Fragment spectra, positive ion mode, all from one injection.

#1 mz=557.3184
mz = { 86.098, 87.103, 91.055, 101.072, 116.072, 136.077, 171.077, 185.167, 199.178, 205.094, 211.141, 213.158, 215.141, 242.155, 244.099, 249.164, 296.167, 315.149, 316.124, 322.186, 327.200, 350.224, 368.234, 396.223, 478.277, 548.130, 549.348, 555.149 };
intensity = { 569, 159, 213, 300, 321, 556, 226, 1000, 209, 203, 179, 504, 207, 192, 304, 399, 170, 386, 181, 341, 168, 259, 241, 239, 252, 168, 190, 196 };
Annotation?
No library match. No formula scored well. Low-mass fragments fit 116.072 C5H10NO2+, 101.072 C4H9N2O+, 91.055 C7H7+, 86.098 C5H12N+. Often a marker: 91.055 (benzyl or tropylium), 86.098 (leucine or isoleucine immonium); isomers are possible. It comes off at 167 s.

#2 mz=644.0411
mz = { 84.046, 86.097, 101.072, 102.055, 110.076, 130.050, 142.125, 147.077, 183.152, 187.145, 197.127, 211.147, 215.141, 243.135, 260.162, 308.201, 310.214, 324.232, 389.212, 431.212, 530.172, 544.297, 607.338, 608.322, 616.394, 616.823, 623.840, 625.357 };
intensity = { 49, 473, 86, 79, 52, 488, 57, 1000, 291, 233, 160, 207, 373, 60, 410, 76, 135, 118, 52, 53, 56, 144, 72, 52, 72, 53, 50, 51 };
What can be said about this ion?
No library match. No formula scored well. Low-mass fragments fit 147.077 C5H11N2O3+, 102.055 C4H8NO2+, 101.072 C4H9N2O+, 86.097 C5H12N+. Often a marker: 86.097 (leucine or isoleucine immonium); isomers are possible. It comes off at 219 s.

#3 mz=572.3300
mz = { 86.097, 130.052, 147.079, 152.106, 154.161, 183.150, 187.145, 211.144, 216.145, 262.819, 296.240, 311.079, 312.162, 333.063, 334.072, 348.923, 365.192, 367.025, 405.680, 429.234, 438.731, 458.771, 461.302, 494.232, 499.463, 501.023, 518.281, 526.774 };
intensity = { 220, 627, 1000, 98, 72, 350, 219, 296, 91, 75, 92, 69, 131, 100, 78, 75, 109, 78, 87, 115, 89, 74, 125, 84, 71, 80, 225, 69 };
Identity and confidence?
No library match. No formula scored well. Low-mass fragments fit 154.161 C10H20N+, 86.097 C5H12N+. Often a marker: 86.097 (leucine or isoleucine immonium); isomers are possible. It comes off at 203 s.

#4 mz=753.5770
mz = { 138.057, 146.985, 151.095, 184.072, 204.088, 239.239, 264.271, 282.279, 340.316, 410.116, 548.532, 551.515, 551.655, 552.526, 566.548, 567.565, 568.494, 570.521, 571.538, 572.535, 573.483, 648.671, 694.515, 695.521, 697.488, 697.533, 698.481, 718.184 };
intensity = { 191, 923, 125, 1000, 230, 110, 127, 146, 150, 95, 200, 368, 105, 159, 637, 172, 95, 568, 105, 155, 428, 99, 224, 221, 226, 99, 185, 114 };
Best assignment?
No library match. No formula scored well. It comes off at 388 s.

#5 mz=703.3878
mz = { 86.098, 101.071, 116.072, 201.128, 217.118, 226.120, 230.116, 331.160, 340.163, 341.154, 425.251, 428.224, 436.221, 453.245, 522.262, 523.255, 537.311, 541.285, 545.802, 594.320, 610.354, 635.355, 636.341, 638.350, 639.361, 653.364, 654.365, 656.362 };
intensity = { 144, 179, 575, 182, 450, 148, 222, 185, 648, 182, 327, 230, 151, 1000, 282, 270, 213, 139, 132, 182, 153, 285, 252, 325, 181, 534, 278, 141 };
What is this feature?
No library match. No formula scored well. Low-mass fragments fit 116.072 C5H10NO2+, 101.071 C4H9N2O+, 86.098 C5H12N+. It comes off at 159 s.

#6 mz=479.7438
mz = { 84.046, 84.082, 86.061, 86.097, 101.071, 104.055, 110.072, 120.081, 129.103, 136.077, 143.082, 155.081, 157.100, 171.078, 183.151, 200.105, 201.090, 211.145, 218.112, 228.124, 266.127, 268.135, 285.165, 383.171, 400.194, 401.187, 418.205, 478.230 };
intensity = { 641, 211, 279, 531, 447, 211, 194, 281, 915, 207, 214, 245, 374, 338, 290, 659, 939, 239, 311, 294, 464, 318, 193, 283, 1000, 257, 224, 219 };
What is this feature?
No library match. No formula scored well. Low-mass fragments fit 101.071 C4H9N2O+, 86.097 C5H12N+, 86.061 C4H8NO+, 84.082 C5H10N+, 84.046 C4H6NO+. Often a marker: 86.097 (leucine or isoleucine immonium), 84.082 (lysine or pipecolate immonium), 84.046 (glutamate or glutamine fragment); isomers are possible. It comes off at 141 s.

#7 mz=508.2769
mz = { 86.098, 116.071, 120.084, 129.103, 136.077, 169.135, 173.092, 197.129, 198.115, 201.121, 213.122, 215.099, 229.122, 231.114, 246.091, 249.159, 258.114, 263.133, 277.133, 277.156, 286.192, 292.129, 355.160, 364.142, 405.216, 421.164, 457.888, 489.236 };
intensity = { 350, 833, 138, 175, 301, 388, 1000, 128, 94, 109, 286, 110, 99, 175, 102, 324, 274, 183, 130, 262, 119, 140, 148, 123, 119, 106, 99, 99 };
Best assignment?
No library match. No formula scored well. Low-mass fragments fit 116.071 C5H10NO2+, 86.098 C5H12N+. Often a marker: 86.098 (leucine or isoleucine immonium); isomers are possible. It comes off at 159 s.

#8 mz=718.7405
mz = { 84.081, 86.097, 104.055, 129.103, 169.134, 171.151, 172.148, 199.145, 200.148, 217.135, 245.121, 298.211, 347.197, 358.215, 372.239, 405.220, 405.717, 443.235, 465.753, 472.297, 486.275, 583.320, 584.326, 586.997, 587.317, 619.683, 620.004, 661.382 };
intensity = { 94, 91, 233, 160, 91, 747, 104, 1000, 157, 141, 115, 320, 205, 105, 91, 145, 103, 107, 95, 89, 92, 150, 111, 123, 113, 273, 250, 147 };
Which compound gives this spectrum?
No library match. No formula scored well. Low-mass fragments fit 86.097 C5H12N+, 84.081 C5H10N+. It comes off at 174 s.

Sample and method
Source: Prevotella veroralis
Instrument: maXis
Preparation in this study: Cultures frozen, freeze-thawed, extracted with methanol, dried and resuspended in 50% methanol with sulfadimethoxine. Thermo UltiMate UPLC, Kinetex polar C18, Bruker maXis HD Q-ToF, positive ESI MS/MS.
Time: 72 h anaerobic incubation
Strain: Prevotella veroralis F0319
Medium: fecal culture medium with bile salts
Extract: methanol
Material: bacterial culture
Method: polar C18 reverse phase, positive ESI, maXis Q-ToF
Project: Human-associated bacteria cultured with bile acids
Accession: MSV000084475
